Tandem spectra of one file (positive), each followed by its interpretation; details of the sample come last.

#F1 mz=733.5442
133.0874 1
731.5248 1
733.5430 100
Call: Tentative composition C38H78NaO11+. A better scan would help confirm this. It comes off at 11.1 min.

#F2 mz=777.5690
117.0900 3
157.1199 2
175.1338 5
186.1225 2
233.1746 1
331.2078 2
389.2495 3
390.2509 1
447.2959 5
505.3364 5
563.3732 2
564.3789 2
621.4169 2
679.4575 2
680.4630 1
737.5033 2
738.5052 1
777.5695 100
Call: [M+Na]+ of C40H82O12; a weak lead is CCCCCCCCCCCCCCCCCCOCCOCCOCCOCCOCCOCCOCCOCCOCCOCCOCCO or something close to it. This ion alone may not settle the call. (p = 0.51). It comes off at 11.1 min.
Peak assignments: 117.0900 C6H13O2+; 175.1338 C9H19O3+; 233.1746 C12H25O4+; 447.2959 C21H44NaO8+; 505.3364 C24H50NaO9+; 563.3732 C27H56NaO10+; 621.4169 C30H62NaO11+; 679.4575 C33H68NaO12+; 777.5695 C40H82NaO12+ (precursor)

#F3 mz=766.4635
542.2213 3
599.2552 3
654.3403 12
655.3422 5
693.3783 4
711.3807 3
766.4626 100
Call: [M+H]+ of C44H59N7O5, probably Iscotrizinol, CCCCC(CC)COC(=O)c1ccc(Nc2nc(Nc3ccc(C(=O)NC(C)(C)C)cc3)nc(Nc3ccc(C(=O)OCC(CC)CCCC)cc3)n2)cc1. Likely class: Benzene and substituted derivatives. (p = 0.70). It comes off at 11.7 min.
Peak assignments: 654.3403 C36H44N7O5+; 693.3783 C40H49N6O5+; 766.4626 C44H60N7O5+ (precursor)
Possible structures for C44H59N7O5 [M+H]+ (probability): 70% Iscotrizinol, CCCCC(CC)COC(=O)c1ccc(Nc2nc(Nc3ccc(C(=O)NC(C)(C)C)cc3)nc(Nc3ccc(C(=O)OCC(CC)CCCC)cc3)n2)cc1; 5% CCCCNC(=O)c1ccc(Nc2nc(Nc3ccc(C(=O)OCC(CC)CCCC)cc3)nc(Nc3ccc(C(=O)OCC(CC)CCCC)cc3)n2)cc1; 25% something else

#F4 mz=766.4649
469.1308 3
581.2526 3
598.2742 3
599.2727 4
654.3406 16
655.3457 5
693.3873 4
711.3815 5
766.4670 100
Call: [M+H]+ of C44H59N7O5, probably Iscotrizinol, CCCCC(CC)COC(=O)c1ccc(Nc2nc(Nc3ccc(C(=O)NC(C)(C)C)cc3)nc(Nc3ccc(C(=O)OCC(CC)CCCC)cc3)n2)cc1. Likely class: Benzene and substituted derivatives. (p = 0.80). It comes off at 11.7 min.
Peak assignments: 581.2526 C32H33N6O5+; 598.2742 C32H36N7O5+; 654.3406 C36H44N7O5+; 766.4670 C44H60N7O5+ (precursor)
Possible structures for C44H59N7O5 [M+H]+ (probability): 80% Iscotrizinol, CCCCC(CC)COC(=O)c1ccc(Nc2nc(Nc3ccc(C(=O)NC(C)(C)C)cc3)nc(Nc3ccc(C(=O)OCC(CC)CCCC)cc3)n2)cc1; 5% CCCCNC(=O)c1ccc(Nc2nc(Nc3ccc(C(=O)OCC(CC)CCCC)cc3)nc(Nc3ccc(C(=O)OCC(CC)CCCC)cc3)n2)cc1; 15% something else

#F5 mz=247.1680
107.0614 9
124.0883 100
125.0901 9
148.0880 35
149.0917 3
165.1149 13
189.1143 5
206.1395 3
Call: Tentative composition C12H19N6+. (p = 0.74). It comes off at 14.2 min.
Peak assignments: 107.0614 C6H7N2+; 124.0883 C6H10N3+; 148.0880 C8H10N3+; 165.1149 C8H13N4+; 189.1143 C10H13N4+

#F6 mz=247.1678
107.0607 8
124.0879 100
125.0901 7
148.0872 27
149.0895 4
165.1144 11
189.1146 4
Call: Tentative composition C12H19N6+. (p = 0.74). It comes off at 14.2 min.
Peak assignments: 107.0607 C6H7N2+; 124.0879 C6H10N3+; 148.0872 C8H10N3+; 165.1144 C8H13N4+

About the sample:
Source given for the study: Homo sapiens
MS platform: maXis
Preparation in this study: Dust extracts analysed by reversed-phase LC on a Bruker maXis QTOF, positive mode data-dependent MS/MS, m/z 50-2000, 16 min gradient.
Health: no asthma
Material: child mattress dust
Title: Mattress Dust
